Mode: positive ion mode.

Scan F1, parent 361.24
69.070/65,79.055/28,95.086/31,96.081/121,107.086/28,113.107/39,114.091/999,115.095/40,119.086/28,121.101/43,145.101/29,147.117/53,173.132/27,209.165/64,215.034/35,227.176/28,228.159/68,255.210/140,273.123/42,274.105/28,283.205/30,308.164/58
Fragments with one fitting formula: 114.091 C6H12NO+, 96.081 C6H10N+, 69.070 C5H9+. Elutes at 270 s.

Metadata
Species: Euphorbiaceae
Mass spectrometer: Q-Exactive Plus
Preparation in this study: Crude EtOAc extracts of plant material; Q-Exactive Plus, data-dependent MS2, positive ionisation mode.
Sample: method: Q-Exactive Plus, ddMS2, positive mode; setting: New Caledonia; extract: ethyl acetate; material: plant crude extract
Project: New Caledonian Euphorbiaceae part1
Tags: euphorbiaceae, new-caledonia
